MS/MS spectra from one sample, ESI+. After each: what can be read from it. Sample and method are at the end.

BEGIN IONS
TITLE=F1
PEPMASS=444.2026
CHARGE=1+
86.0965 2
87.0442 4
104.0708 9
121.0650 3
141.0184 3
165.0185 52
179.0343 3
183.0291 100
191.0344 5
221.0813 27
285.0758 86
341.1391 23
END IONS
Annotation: Tentative composition C24H30NO7+. Another ion of the same compound would help confirm this. Elutes at 8.9 min.
Peak assignments: 341.1391 C20H21O5+ | 285.0758 C16H13O5+ | 221.0813 C12H13O4+ | 191.0344 C10H7O4+ | 183.0291 C8H7O5+ | 165.0185 C8H5O4+

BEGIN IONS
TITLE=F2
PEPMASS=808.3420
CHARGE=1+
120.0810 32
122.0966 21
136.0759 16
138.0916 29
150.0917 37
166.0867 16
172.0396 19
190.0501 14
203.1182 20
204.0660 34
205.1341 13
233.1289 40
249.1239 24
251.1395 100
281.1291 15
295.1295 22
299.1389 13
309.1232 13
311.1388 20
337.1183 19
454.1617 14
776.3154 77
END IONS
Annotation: Tentative composition C40H50N5O13+. Elutes at 8.5 min.
Peak assignments: 776.3154 C39H46N5O12+ (CH4O lost) | 454.1617 C23H24N3O7+ | 337.1183 C19H17N2O4+ | 311.1388 C18H19N2O3+ | 309.1232 C18H17N2O3+ | 299.1389 C17H19N2O3+ | 295.1295 C14H19N2O5+ | 281.1291 C17H17N2O2+ | 251.1395 C13H19N2O3+ | 249.1239 C13H17N2O3+ | 233.1289 C13H17N2O2+ | 205.1341 C12H17N2O+ | 204.0660 C11H10NO3+ | 203.1182 C12H15N2O+ | 190.0501 C10H8NO3+ | 172.0396 C10H6NO2+ | 166.0867 C9H12NO2+ | 150.0917 C9H12NO+ | 138.0916 C8H12NO+ | 136.0759 C8H10NO+ | 122.0966 C8H12N+ | 120.0810 C8H10N+

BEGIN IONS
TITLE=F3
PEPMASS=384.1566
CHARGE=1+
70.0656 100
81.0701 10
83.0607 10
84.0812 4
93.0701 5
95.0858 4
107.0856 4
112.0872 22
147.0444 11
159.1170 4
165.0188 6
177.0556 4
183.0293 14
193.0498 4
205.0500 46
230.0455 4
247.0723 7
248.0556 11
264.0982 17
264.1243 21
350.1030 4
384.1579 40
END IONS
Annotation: Candidate ion formulas, none certain: C20H22N3O5+ 0.51. The first would be C20H21N3O5 as [M+H]+. Assuming C20H22N3O5+: assigned ions: 264.1243 C14H18NO4+, 264.0982 C12H14N3O4+, 248.0556 C12H10NO5+, 247.0723 C12H11N2O4+, 205.0500 C11H9O4+, 193.0498 C10H9O4+, 183.0293 C8H7O5+, 177.0556 C10H9O3+, 165.0188 C8H5O4+, 147.0444 C9H7O2+, 112.0872 C5H10N3+, 107.0856 C8H11+, 95.0858 C7H11+, 93.0701 C7H9+, 83.0607 C4H7N2+, 81.0701 C6H9+, 70.0656 C4H8N+. Elutes at 8.8 min.

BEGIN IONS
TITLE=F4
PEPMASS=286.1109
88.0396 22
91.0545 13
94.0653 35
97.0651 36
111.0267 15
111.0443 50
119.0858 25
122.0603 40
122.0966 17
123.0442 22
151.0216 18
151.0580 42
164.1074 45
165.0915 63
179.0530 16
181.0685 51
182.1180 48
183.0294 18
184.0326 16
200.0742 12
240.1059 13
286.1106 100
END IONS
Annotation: Tentative composition C13H20NO4S+. This scan alone may not settle the call. Elutes at 8.4 min.
Peak assignments: 286.1106 precursor | 240.1059 C12H18NO2S+ (CH2O2 lost) | 200.0742 C9H14NO2S+ (C4H6O2 lost) | 182.1180 C10H16NO2+ | 181.0685 C10H13OS+ | 179.0530 C10H11OS+ | 165.0915 C10H13O2+ | 164.1074 C10H14NO+ | 151.0580 C9H11S+ | 151.0216 C8H7OS+ | 123.0442 C7H7O2+ | 122.0966 C8H12N+ | 122.0603 C7H8NO+ | 119.0858 C9H11+ | 111.0443 C6H7O2+ | 111.0267 C6H7S+ | 97.0651 C6H9O+ | 94.0653 C6H8N+ | 91.0545 C7H7+ | 88.0396 C3H6NO2+

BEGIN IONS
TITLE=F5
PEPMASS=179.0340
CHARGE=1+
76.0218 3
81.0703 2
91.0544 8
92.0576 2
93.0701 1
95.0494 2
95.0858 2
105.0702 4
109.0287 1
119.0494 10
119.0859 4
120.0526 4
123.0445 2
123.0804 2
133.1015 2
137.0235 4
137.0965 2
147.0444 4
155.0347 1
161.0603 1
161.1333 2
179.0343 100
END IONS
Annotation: The ion is C9H7O4+. Elutes at 8.5 min.

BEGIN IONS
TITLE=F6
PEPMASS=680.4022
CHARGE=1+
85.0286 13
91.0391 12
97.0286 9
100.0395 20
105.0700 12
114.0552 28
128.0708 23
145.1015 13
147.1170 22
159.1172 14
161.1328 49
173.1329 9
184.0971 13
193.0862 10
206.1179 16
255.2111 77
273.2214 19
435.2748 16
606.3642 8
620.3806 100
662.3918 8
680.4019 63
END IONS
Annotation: Candidate ion formulas, none certain: C36H58NO11+ 0.61. Assuming C36H58NO11+: fragments: 662.3918 C36H56NO10+, 620.3806 C34H54NO9+, 606.3642 C33H52NO9+, 435.2748 C25H39O6+, 273.2214 C19H29O+, 255.2111 C19H27+, 206.1179 C12H16NO2+, 193.0862 C11H13O3+, 184.0971 C9H14NO3+, 173.1329 C13H17+, 161.1328 C12H17+, 159.1172 C12H15+, 147.1170 C11H15+, 145.1015 C11H13+, 128.0708 C6H10NO2+, 114.0552 C5H8NO2+, 105.0700 C8H9+, 100.0395 C4H6NO2+, 97.0286 C5H5O2+, 91.0391 C3H7O3+, 85.0286 C4H5O2+. Precursor loses C2H4O2 to 620.3806. Elutes at 8.8 min.

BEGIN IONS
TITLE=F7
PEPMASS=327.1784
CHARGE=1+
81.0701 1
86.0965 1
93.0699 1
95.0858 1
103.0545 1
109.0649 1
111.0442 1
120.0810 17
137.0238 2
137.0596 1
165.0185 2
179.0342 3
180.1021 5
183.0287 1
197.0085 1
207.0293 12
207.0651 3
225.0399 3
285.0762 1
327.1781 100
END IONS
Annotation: Low-mass fragments fit 120.0810 C8H10N+, 109.0649 C7H9O+, 81.0701 C6H9+. Elutes at 8.5 min.

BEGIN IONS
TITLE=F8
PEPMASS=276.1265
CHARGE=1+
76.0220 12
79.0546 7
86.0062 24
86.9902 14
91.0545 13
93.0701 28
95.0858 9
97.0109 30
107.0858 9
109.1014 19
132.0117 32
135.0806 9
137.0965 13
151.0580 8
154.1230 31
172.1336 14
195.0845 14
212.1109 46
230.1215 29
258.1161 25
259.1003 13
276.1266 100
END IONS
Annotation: Tentatively 2-(7-carboxyheptyl)-1,3-thiazolidine-4-carboxylic acid, O=C(O)CCCCCCCC1NC(C(=O)O)CS1 (C12H21NO4S, [M+H]+). Likely class: Carboxylic acids and derivatives. Elutes at 8.5 min.
Candidates for C12H21NO4S [M+H]+, with the chance of each: 2-(7-carboxyheptyl)-1,3-thiazolidine-4-carboxylic acid, O=C(O)CCCCCCCC1NC(C(=O)O)CS1 0.68 | something else 0.32
Peak assignments: 276.1266 precursor | 259.1003 C12H19O4S+ (NH3 lost) | 258.1161 C12H20NO3S+ (H2O lost) | 230.1215 C11H20NO2S+ (CH2O2 lost) | 212.1109 C11H18NOS+ (CH2O2 + H2O lost) | 195.0845 C11H15OS+ (CH7NO3 lost) | 172.1336 C9H18NO2+ | 154.1230 C9H16NO+ | 151.0580 C9H11S+ | 137.0965 C9H13O+ | 135.0806 C9H11O+ | 132.0117 C4H6NO2S+ | 109.1014 C8H13+ | 107.0858 C8H11+ | 97.0109 C5H5S+ | 95.0858 C7H11+ | 93.0701 C7H9+ | 91.0545 C7H7+ | 86.9902 C3H3OS+ | 86.0062 C3H4NS+ | 79.0546 C6H7+ | 76.0220 C2H6NS+

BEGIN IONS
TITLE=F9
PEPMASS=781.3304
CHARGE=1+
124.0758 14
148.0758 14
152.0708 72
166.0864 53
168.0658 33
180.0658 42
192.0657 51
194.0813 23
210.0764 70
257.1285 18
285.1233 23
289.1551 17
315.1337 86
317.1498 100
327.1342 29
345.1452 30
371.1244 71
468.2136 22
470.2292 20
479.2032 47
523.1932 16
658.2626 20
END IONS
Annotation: Low-mass fragments fit 168.0658 C8H10NO3+, 152.0708 C8H10NO2+, 124.0758 C7H10NO+. Elutes at 8.8 min.

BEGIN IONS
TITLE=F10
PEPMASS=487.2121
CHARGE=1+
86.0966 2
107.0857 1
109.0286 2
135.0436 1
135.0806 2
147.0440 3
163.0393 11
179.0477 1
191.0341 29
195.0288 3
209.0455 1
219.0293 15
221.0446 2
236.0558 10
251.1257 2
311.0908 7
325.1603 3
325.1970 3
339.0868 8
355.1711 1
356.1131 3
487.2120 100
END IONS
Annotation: Precursor loses C6H10O5 to 325.1603. Low-mass fragments fit 135.0806 C9H11O+, 109.0286 C6H5O2+, 86.0966 C5H12N+. Elutes at 8.8 min.

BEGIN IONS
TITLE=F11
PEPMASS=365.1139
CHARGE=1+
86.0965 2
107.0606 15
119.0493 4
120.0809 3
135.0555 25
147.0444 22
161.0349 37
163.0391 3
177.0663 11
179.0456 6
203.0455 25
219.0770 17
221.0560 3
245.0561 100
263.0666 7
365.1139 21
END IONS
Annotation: Candidate ion formulas, none certain: C20H17N2O5+ 0.70. The first would be C20H16N2O5 as [M+H]+. Assuming C20H17N2O5+: fragments: 263.0666 C12H11N2O5+, 245.0561 C12H9N2O4+, 219.0770 C11H11N2O3+, 203.0455 C10H7N2O3+, 179.0456 C8H7N2O3+, 177.0663 C9H9N2O2+, 161.0349 C8H5N2O2+, 147.0444 C9H7O2+, 135.0555 C7H7N2O+, 119.0493 C8H7O+, 107.0606 C6H7N2+. Elutes at 8.5 min.

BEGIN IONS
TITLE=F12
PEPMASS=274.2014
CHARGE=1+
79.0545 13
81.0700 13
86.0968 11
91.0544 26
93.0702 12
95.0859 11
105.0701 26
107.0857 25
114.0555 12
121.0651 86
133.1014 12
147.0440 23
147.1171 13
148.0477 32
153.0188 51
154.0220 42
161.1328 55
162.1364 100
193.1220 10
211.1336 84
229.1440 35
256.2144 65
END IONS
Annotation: Tentative composition C14H28NO4+. Elutes at 8.7 min.
Peak assignments: 229.1440 C12H21O4+ (C2H7N lost) | 211.1336 C12H19O3+ (C2H9NO lost) | 193.1220 C12H17O2+ (C2H11NO2 lost) | 161.1328 C12H17+ | 147.1171 C11H15+ | 133.1014 C10H13+ | 121.0651 C8H9O+ | 107.0857 C8H11+ | 105.0701 C8H9+ | 95.0859 C7H11+ | 93.0702 C7H9+ | 91.0544 C7H7+ | 81.0700 C6H9+ | 79.0545 C6H7+

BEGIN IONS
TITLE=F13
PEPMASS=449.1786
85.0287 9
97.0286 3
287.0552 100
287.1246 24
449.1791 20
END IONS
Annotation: Likely formula C21H30O9 ([M+Na]+, ion C21H30NaO9+). Elutes at 8.7 min.

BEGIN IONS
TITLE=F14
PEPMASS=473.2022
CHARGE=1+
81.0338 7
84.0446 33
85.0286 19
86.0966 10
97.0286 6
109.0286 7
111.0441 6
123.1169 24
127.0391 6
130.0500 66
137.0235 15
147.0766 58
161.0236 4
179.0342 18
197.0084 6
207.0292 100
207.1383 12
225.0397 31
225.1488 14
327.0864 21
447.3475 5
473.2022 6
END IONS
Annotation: Likely formula C22H32O11 ([M+H]+, ion C22H33O11+). This scan alone may not settle the call. Elutes at 8.9 min.
Peak assignments: 473.2022 precursor | 225.1488 C13H21O3+ | 225.0397 C10H9O6+ | 207.1383 C13H19O2+ | 207.0292 C10H7O5+ | 197.0084 C8H5O6+ | 179.0342 C9H7O4+ | 161.0236 C9H5O3+ | 137.0235 C7H5O3+ | 127.0391 C6H7O3+ | 123.1169 C9H15+ | 111.0441 C6H7O2+ | 109.0286 C6H5O2+ | 97.0286 C5H5O2+ | 85.0286 C4H5O2+ | 81.0338 C5H5O+

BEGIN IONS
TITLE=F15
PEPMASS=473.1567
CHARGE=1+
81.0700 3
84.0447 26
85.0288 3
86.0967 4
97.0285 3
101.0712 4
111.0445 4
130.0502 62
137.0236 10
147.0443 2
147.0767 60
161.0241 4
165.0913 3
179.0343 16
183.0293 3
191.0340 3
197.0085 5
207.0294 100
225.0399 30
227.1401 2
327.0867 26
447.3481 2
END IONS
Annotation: Tentative composition C23H25N2O9+. Elutes at 8.8 min.
Peak assignments: 327.0867 C18H15O6+ | 225.0399 C10H9O6+ | 207.0294 C10H7O5+ | 197.0085 C8H5O6+ | 179.0343 C9H7O4+ | 147.0767 C5H11N2O3+ | 137.0236 C7H5O3+ | 130.0502 C5H8NO3+ | 86.0967 C5H12N+ | 84.0447 C4H6NO+

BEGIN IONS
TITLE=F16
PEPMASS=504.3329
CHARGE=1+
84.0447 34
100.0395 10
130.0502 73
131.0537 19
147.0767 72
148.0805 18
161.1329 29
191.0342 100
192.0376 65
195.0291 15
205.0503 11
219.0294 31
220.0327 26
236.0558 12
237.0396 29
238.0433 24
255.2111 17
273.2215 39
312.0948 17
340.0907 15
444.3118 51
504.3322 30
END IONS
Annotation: Tentative composition C29H46NO6+. Elutes at 8.5 min.
Peak assignments: 504.3322 precursor | 444.3118 C27H42NO4+ (C2H4O2 lost) | 273.2215 C19H29O+ | 255.2111 C19H27+ | 237.0396 C11H9O6+ | 236.0558 C11H10NO5+ | 219.0294 C11H7O5+ | 205.0503 C11H9O4+ | 195.0291 C9H7O5+ | 191.0342 C10H7O4+ | 161.1329 C12H17+ | 130.0502 C5H8NO3+ | 100.0395 C4H6NO2+ | 84.0447 C4H6NO+

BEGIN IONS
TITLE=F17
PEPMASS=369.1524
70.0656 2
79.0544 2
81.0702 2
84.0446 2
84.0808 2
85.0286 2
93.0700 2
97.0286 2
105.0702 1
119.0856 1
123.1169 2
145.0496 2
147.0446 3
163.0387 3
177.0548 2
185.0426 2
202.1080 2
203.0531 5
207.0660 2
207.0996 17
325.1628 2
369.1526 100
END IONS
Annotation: Precursor loses C6H10O5 to 207.0996. Low-mass fragments fit 123.1169 C9H15+, 119.0856 C9H11+, 105.0702 C8H9+, 97.0286 C5H5O2+, 93.0700 C7H9+, 85.0286 C4H5O2+, 84.0808 C5H10N+, 84.0446 C4H6NO+, 81.0702 C6H9+, 79.0544 C6H7+, 70.0656 C4H8N+. Elutes at 8.5 min.

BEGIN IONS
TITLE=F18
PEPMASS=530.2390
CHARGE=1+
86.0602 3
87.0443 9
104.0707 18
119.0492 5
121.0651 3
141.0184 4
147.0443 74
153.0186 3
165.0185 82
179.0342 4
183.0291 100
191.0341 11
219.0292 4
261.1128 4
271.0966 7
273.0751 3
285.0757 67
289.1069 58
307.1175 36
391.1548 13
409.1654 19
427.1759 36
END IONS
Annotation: Tentative composition C28H36NO9+. Elutes at 8.8 min.
Peak assignments: 427.1759 C24H27O7+ | 409.1654 C24H25O6+ | 307.1175 C16H19O6+ | 289.1069 C16H17O5+ | 285.0757 C16H13O5+ | 271.0966 C16H15O4+ | 191.0341 C10H7O4+ | 183.0291 C8H7O5+ | 165.0185 C8H5O4+ | 147.0443 C9H7O2+ | 119.0492 C8H7O+ | 104.0707 C4H10NO2+ | 87.0443 C4H7O2+

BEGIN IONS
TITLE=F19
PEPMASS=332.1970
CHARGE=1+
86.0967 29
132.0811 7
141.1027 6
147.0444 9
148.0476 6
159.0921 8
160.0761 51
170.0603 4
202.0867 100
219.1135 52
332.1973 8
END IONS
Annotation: Tentatively COC(=O)C(Cc1c[nH]c2ccccc12)NC(=O)C(N)CC(C)C or a related isomer (C18H25N3O3, [M+H]+). Likely class: Carboxylic acids and derivatives. Elutes at 8.5 min.
Candidates for C18H25N3O3 [M+H]+, with the chance of each: COC(=O)C(Cc1c[nH]c2ccccc12)NC(=O)C(N)CC(C)C 0.61 | CCC(C)C(N)C(=O)NC(Cc1c[nH]c2ccccc12)C(=O)OC 0.18 | something else 0.21
Peak assignments: 332.1973 precursor | 219.1135 C12H15N2O2+ | 202.0867 C12H12NO2+ | 160.0761 C10H10NO+ | 159.0921 C10H11N2+ | 147.0444 C9H7O2+ | 141.1027 C7H13N2O+ | 132.0811 C9H10N+ | 86.0967 C5H12N+

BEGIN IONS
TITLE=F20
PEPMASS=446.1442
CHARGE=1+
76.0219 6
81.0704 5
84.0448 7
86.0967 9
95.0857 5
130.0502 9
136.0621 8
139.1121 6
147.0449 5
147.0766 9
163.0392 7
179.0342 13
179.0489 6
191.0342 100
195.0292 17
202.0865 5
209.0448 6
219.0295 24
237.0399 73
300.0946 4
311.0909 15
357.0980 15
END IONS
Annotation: Tentative composition C22H24NO9+. Elutes at 8.8 min.
Peak assignments: 357.0980 C19H17O7+ (C3H7NO2 lost) | 311.0909 C18H15O5+ | 237.0399 C11H9O6+ | 219.0295 C11H7O5+ | 209.0448 C10H9O5+ | 202.0865 C12H12NO2+ | 195.0292 C9H7O5+ | 191.0342 C10H7O4+ | 179.0489 C13H7O+ | 179.0342 C9H7O4+ | 163.0392 C9H7O3+ | 147.0449 C9H7O2+ | 139.1121 C9H15O+ | 130.0502 C5H8NO3+ | 95.0857 C7H11+ | 86.0967 C5H12N+ | 84.0448 C4H6NO+ | 81.0704 C6H9+

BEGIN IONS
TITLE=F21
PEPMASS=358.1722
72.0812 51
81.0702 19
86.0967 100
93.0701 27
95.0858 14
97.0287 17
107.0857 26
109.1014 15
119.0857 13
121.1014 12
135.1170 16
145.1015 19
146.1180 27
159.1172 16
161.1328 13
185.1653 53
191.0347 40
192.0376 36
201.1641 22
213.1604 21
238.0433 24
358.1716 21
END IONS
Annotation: Low-mass fragments fit 161.1328 C12H17+, 159.1172 C12H15+, 146.1180 C7H16NO2+, 145.1015 C11H13+, 135.1170 C10H15+, 121.1014 C9H13+, 119.0857 C9H11+, 109.1014 C8H13+, 107.0857 C8H11+, 97.0287 C5H5O2+, 95.0858 C7H11+, 93.0701 C7H9+, 86.0967 C5H12N+, 81.0702 C6H9+, 72.0812 C4H10N+. Elutes at 8.6 min.

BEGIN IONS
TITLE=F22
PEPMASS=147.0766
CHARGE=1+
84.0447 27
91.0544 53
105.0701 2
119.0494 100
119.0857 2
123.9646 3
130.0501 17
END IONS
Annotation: The ion is C5H11N2O3+. Some main peaks are unassigned, so the spectrum may be mixed. Elutes at 8.6 min.

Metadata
Sample origin: Solanum lycopersicum
Mass spectrometer: Q Exactive
Study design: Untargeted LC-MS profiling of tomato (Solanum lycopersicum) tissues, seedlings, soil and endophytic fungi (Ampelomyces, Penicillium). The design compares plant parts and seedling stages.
Sample metadata: material: Core; extract: methanol-water (1:1); method: Scherzo column, positive ESI, Q Exactive
Project: Tomato Endophyte Positive Mode
Repository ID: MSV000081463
